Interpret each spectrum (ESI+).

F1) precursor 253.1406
55.055 = 4% "C4H7+"
57.070 = 9% "C4H9+"
57.936 = 6%
59.931 = 3%
74.938 = 18%
85.065 = 7% "C5H9O+"
87.081 = 59% "C5H11O+"
92.949 = 6%
98.984 = 27%
99.080 = 3% "C6H11O+"
104.948 = 4%
107.088 = 4%
118.980 = 3%
123.044 = 5% "C7H7O2+"
141.055 = 26% "C7H9O3+"
163.006 = 4%
175.007 = 8%
179.108 = 12%
181.926 = 4%
193.878 = 5%
194.890 = 6%
196.915 = 7%
197.118 = 57% "C11H17O3+ (CH5NaO lost)"
197.922 = 4%
201.010 = 4%
207.018 = 7%
210.883 = 22%
211.883 = 9%
221.034 = 5%
221.116 = 6%
228.896 = 7%
235.126 = 3%
253.142 = 100% "C12H22NaO4+ (precursor)"
Call: Ion formula probably C12H22NaO4+. This spectrum alone may not be enough to confirm it. The spectrum may be mixed. Elutes at 18.4 min. CE 32.

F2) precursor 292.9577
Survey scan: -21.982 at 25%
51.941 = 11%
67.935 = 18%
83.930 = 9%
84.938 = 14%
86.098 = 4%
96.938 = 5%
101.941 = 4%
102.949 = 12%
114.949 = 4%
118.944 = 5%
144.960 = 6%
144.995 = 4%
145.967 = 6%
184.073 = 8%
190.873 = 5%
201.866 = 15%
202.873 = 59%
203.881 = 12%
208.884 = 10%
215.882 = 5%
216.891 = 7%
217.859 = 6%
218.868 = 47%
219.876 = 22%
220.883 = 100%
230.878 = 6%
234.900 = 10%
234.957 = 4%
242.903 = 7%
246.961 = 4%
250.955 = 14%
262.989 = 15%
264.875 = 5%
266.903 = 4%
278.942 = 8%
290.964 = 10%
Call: Likely inorganic or metal-containing ion. Elutes at 18.4 min. CE 32.

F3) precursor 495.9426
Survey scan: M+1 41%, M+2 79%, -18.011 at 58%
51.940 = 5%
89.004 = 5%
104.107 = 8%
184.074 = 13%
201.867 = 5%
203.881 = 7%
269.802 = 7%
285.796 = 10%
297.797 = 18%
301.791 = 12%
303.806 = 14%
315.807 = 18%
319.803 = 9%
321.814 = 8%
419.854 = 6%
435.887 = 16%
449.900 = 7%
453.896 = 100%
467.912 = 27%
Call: Likely inorganic or metal-containing ion. Elutes at 18.4 min. CE 32.

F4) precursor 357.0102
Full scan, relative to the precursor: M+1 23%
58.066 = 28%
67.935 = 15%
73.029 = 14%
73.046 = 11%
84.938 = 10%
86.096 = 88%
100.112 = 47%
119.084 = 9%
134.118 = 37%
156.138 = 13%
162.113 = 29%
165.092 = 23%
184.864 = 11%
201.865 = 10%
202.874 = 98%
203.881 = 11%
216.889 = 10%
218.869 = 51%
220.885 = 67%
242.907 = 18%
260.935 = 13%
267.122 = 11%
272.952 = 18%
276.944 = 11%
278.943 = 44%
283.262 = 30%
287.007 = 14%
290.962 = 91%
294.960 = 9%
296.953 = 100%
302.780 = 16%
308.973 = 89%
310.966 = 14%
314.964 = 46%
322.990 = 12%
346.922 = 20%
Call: Likely inorganic or metal-containing ion. Elutes at 18.4 min. CE 32.

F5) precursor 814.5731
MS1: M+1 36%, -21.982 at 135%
57.034 = 15% "C3H5O+"
57.070 = 41% "C4H9+"
71.073 = 9%
71.086 = 39% "C5H11+"
85.101 = 28% "C6H13+"
86.096 = 75% "C5H12N+"
146.982 = 100% "C2H5NaO4P+"
184.074 = 7%
609.525 = 10% "C41H69O3+"
631.506 = 56%
755.499 = 95% "C43H73NaO7P+ (C3H9N lost)"
814.573 = 36% "C46H82NNaO7P+ (precursor)"
Call: Probably PC O-38:6, C46H82NO7P, as [M+Na]+. Elutes at 18.4 min. CE 32.

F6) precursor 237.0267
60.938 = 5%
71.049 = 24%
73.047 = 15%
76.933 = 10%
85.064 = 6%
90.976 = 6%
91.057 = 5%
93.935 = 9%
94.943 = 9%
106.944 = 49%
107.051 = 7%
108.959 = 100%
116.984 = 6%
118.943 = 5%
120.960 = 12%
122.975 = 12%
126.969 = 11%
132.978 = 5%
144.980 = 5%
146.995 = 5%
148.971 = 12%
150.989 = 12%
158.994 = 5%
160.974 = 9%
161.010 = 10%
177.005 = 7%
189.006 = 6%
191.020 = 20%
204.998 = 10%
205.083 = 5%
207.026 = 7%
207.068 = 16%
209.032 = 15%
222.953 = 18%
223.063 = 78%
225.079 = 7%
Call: Small ions: 71.049 C4H7O+. The spectrum may be mixed. Elutes at 18.4 min. CE 32.

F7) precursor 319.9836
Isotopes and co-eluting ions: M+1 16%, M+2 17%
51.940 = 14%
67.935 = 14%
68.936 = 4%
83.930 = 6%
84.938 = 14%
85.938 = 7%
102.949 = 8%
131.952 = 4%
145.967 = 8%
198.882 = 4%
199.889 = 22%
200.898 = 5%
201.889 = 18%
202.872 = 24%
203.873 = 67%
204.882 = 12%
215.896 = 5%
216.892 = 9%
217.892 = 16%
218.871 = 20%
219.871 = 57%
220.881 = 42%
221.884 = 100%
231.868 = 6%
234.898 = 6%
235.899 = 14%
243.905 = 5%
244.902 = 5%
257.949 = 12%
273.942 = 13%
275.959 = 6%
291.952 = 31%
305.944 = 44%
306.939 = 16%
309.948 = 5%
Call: Likely inorganic or metal-containing ion. Elutes at 18.4 min. CE 32.

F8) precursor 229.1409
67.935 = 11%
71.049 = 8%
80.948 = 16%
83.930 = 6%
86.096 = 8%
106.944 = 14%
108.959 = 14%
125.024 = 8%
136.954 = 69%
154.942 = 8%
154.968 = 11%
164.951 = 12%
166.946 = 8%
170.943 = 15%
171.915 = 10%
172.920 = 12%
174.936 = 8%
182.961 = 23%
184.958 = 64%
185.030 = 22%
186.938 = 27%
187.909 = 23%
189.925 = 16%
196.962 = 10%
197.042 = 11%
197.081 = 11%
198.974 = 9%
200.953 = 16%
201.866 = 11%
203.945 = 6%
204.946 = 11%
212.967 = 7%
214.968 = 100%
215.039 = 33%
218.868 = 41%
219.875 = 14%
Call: Likely inorganic or metal-containing ion. The spectrum may be mixed. Elutes at 18.4 min. CE 32.

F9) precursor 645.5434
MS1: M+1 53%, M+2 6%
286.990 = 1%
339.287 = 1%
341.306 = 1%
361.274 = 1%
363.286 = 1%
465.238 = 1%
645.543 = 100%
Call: Ion C39H74NaO5+, likely [M+Na]+ of C39H74O5; structure open. Elutes at 18.4 min. CE 32.

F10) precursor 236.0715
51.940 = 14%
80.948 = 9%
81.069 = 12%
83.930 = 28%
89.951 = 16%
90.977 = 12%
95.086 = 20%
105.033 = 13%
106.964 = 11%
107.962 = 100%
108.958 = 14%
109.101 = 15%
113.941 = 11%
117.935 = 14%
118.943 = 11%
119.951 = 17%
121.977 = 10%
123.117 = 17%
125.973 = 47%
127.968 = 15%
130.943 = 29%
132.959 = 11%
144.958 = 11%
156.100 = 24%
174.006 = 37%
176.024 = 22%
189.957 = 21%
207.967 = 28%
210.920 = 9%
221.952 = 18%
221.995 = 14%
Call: Small ions: 81.069 C6H9+. The spectrum may be mixed. Elutes at 18.5 min. CE 32.

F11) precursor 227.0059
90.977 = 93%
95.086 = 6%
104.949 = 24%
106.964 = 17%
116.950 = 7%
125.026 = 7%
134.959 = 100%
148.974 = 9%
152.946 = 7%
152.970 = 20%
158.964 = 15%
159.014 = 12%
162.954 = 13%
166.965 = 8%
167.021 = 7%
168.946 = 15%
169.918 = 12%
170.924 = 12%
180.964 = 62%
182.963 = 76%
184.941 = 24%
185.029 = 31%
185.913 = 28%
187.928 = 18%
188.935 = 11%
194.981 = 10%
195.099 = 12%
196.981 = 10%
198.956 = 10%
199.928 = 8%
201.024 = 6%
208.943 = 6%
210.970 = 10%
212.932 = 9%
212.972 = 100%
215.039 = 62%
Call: Likely inorganic or metal-containing ion. The spectrum may be mixed. Elutes at 18.5 min. CE 32.

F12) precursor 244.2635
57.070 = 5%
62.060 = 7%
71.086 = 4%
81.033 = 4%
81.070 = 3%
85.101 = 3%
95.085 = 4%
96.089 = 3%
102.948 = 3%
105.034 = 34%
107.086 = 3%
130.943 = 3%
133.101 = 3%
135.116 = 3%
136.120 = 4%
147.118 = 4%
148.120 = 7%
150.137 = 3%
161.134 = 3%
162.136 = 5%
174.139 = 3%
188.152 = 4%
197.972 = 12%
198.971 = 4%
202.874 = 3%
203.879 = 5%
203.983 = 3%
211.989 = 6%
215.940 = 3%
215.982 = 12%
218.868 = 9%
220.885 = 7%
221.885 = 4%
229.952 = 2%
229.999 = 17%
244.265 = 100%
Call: Ion formula probably C15H34NO+. The spectrum may be mixed. Elutes at 18.5 min. CE 32.

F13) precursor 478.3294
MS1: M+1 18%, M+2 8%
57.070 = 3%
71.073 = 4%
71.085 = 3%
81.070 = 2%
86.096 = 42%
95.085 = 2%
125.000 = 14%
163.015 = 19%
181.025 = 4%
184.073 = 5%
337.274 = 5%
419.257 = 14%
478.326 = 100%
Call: Mass differences fit C3H9N to 419.257. Candidate ion formulas, none certain: C24H49NO6P+, score 0.83. If right, neutral C24H48NO6P, [M+H]+. Assuming C24H49NO6P+: assigned ions: 419.257 C21H40O6P+, 337.274 C21H37O3+, 184.073 C5H15NO4P+, 181.025 C5H10O5P+, 163.015 C5H8O4P+, 125.000 C2H6O4P+, 95.085 C7H11+, 86.096 C5H12N+, 81.070 C6H9+, 71.085 C5H11+, 57.070 C4H9+. Elutes at 18.5 min. CE 32.

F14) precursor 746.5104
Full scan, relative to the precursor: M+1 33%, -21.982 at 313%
67.054 = 6% "C5H7+"
69.070 = 5% "C5H9+"
79.054 = 6% "C6H7+"
81.070 = 8% "C6H9+"
83.085 = 5% "C6H11+"
86.096 = 11% "C5H12N+"
91.054 = 5% "C7H7+"
93.070 = 6% "C7H9+"
95.086 = 9% "C7H11+"
97.065 = 6% "C6H9O+"
120.966 = 44%
121.100 = 4% "C9H13+"
124.938 = 4%
125.000 = 7%
135.117 = 5% "C10H15+"
145.998 = 9% "C2H6NNaO3P+"
164.009 = 45% "C2H8NNaO4P+"
167.979 = 6%
184.073 = 100%
185.077 = 8%
193.130 = 11%
279.268 = 9% "C19H35O+"
463.221 = 11% "C23H37NaO6P+"
605.486 = 19%
703.468 = 28% "C39H69NaO7P+ (C2H5N lost)"
746.500 = 28%
Call: Ion formula probably C41H74NNaO7P+. Elutes at 18.5 min. CE 32.

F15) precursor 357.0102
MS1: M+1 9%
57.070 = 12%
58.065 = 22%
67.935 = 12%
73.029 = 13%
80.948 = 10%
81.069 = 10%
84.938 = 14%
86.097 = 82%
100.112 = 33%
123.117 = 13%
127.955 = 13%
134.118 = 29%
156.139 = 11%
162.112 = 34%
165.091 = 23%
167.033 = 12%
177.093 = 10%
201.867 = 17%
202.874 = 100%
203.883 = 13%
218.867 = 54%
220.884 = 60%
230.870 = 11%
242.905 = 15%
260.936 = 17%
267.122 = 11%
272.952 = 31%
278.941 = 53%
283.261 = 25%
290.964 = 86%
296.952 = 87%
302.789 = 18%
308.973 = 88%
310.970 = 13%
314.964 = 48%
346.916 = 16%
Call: Likely inorganic or metal-containing ion. Elutes at 18.5 min. CE 32.

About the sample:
Instrument: Thermo Q Exactive HF-X Orbitrap
Run type: pooled QC
Run details: chromatography: Reversed phase; Acquity UPLC HSS T3 C18 (100 x 2.1mm, 1.8um); material: Seminal plasma
Title: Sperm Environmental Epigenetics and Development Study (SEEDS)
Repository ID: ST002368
